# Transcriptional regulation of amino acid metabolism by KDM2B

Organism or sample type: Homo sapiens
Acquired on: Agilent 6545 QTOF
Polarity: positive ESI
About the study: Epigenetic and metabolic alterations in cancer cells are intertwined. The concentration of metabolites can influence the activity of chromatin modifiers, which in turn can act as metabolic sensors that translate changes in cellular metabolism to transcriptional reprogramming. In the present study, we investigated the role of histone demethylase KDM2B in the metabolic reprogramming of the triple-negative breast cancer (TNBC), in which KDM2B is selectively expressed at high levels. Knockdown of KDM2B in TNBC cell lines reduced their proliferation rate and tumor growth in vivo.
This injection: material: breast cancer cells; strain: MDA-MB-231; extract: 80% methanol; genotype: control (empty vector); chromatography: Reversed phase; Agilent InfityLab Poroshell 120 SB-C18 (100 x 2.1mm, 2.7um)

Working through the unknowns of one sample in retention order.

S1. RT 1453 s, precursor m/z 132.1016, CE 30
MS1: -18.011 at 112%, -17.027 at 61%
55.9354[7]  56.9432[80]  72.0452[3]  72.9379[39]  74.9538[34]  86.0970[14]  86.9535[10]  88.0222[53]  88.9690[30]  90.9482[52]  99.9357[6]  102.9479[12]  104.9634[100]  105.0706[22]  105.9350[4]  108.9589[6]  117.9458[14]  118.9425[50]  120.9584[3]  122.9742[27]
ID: Ion formula C6H14NO2+; adduct and structure open. Much of the strong signal is not assigned to this ion.

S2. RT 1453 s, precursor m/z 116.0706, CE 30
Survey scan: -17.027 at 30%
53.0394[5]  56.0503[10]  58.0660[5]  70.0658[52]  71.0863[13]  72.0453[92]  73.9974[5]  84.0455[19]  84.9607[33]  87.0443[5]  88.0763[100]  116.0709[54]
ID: C5H10NO2+; most likely C5H9NO2 as [M+H]+. No structure assigned. Confidence 0.76.
Peak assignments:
- 53.0394 C4H5+
- 56.0503 C3H6N+
- 58.0660 C3H8N+
- 70.0658 C4H8N+
- 72.0453 C3H6NO+
- 84.0455 C4H6NO+
- 87.0443 C4H7O2+
- 88.0763 C4H10NO+
- 116.0709 precursor

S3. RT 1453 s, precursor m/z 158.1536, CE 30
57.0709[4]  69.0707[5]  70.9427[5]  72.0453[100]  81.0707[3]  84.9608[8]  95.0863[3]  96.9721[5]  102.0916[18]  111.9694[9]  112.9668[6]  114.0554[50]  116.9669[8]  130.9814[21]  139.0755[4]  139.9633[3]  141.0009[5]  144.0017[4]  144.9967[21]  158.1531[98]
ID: C9H20NO+; most likely C9H19NO as [M+H]+. No structure assigned. Confidence 0.88.
Peak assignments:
- 69.0707 C5H9+
- 72.0453 C3H6NO+
- 102.0916 C5H12NO+
- 158.1531 precursor

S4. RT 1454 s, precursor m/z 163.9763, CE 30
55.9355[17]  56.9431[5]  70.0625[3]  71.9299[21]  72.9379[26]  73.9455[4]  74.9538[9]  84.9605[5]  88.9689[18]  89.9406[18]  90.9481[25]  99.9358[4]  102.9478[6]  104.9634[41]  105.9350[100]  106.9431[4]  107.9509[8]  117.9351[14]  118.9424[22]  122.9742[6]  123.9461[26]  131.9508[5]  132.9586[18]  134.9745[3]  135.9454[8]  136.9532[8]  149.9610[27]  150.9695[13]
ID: Likely inorganic or metal-containing ion. Confidence 0.80.

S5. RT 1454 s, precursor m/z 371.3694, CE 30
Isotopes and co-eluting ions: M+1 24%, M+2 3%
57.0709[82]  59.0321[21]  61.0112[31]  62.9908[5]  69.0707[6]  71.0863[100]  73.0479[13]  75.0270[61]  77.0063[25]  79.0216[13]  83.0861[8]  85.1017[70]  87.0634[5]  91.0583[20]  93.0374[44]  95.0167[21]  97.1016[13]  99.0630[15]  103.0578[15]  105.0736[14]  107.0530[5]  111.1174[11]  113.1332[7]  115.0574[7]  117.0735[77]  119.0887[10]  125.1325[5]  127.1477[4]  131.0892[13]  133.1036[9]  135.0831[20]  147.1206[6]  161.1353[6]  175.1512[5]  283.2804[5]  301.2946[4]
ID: By mass alone: 113.1332 C8H17+, 111.1174 C8H15+, 97.1016 C7H13+, 85.1017 C6H13+, 83.0861 C6H11+, 71.0863 C5H11+, 69.0707 C5H9+. No formula scored well. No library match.

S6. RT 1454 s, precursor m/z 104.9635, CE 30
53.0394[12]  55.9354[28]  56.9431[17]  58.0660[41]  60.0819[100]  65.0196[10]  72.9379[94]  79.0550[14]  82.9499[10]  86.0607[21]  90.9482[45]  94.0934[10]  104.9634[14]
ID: Probably not a sample metabolite as such: iron adduct ion, FeCH5O2+. Confidence 0.97.

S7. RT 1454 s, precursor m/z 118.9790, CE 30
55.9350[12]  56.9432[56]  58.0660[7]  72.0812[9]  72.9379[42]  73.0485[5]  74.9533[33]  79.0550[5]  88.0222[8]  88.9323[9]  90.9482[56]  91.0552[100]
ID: Likely inorganic or metal-containing ion. Confidence 0.80.

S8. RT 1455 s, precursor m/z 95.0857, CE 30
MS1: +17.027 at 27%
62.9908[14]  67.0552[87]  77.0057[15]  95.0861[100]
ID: Ion formula C7H11+; adduct and structure open. This scan alone may not settle the call. Confidence 0.98.
Peak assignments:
- 67.0552 C5H7+
- 95.0861 precursor
Candidates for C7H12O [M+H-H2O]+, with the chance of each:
- 0.12 2E,4Z-Heptadien-1-ol, CCC=CC=CCO
- 0.88 not listed

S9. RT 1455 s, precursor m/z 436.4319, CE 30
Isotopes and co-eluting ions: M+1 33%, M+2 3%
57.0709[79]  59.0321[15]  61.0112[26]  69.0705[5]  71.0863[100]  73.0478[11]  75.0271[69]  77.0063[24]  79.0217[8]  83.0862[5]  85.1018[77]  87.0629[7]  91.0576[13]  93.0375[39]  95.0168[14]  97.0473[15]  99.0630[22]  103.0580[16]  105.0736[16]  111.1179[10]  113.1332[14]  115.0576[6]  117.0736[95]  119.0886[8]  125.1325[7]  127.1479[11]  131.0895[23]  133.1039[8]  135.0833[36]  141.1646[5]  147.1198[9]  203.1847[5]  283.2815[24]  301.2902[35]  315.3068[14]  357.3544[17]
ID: By mass alone: 141.1646 C10H21+, 125.1325 C9H17+, 113.1332 C8H17+, 85.1018 C6H13+, 83.0862 C6H11+, 71.0863 C5H11+, 69.0705 C5H9+. No formula scored well. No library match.

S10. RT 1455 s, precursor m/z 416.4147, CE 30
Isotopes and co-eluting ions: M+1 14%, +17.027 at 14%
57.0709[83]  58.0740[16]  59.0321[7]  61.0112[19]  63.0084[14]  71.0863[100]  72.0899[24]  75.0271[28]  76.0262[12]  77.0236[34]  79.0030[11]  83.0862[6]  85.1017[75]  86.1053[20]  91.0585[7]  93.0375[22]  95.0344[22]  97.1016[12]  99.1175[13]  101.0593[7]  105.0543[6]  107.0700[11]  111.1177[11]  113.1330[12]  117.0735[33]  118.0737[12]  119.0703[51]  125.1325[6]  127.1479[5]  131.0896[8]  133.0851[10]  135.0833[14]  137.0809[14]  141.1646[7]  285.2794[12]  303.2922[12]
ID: By mass alone: 141.1646 C10H21+, 125.1325 C9H17+, 119.0703 C5H11O3+, 113.1330 C8H17+, 111.1177 C8H15+, 99.1175 C7H15+, 97.1016 C7H13+, 85.1017 C6H13+, 83.0862 C6H11+, 77.0236 C2H5O3+, 71.0863 C5H11+. No formula scored well. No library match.

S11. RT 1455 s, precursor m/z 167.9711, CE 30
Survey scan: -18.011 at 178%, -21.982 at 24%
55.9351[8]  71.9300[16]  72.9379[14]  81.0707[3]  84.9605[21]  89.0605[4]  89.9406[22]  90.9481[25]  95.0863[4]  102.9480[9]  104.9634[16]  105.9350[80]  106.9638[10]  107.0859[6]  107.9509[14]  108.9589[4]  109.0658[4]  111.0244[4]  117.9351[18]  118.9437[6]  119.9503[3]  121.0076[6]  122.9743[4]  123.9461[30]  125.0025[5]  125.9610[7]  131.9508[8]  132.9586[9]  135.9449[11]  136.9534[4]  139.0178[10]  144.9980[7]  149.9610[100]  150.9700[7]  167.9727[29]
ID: Likely inorganic or metal-containing ion. Confidence 0.80.

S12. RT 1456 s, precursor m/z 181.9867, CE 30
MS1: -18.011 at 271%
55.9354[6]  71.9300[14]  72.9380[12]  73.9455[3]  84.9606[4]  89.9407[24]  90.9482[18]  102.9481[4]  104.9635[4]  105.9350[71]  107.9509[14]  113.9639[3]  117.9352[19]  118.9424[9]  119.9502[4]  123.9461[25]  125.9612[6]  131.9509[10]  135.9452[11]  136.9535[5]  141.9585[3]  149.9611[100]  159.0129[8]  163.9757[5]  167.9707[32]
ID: Likely inorganic or metal-containing ion. Confidence 0.80.

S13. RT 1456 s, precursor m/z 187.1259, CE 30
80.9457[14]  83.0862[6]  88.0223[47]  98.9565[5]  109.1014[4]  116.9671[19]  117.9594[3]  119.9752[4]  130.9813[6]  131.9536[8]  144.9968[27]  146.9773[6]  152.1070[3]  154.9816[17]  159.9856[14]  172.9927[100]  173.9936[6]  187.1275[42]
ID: C9H19N2S+; most likely C9H18N2S as [M+H]+. No structure assigned. Much of the strong signal is not assigned to this ion. The spectrum may be mixed.

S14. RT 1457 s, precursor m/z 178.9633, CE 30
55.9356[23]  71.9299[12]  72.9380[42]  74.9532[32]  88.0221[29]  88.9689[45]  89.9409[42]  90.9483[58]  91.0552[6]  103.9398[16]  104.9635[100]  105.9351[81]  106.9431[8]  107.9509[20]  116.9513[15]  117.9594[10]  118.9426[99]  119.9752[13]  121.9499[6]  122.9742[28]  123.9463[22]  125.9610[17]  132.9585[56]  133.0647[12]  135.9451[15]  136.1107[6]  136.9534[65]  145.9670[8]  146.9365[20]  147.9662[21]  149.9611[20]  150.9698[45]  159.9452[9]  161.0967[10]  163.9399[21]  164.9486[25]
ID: Likely inorganic or metal-containing ion. Confidence 0.80.

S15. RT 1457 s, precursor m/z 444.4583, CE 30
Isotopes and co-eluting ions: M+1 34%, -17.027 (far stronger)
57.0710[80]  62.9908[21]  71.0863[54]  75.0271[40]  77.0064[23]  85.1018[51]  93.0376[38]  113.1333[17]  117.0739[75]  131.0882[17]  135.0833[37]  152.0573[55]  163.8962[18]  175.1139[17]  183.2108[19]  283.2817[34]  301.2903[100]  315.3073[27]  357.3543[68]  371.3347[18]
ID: By mass alone: 113.1333 C8H17+, 85.1018 C6H13+, 71.0863 C5H11+. No formula scored well. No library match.

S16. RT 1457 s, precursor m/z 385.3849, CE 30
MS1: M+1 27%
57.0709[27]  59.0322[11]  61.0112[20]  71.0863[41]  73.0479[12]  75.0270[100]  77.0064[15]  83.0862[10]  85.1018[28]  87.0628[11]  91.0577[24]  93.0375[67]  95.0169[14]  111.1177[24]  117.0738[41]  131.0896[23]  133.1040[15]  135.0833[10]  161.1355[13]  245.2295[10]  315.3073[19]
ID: By mass alone: 111.1177 C8H15+, 85.1018 C6H13+, 83.0862 C6H11+, 71.0863 C5H11+. No formula scored well. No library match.
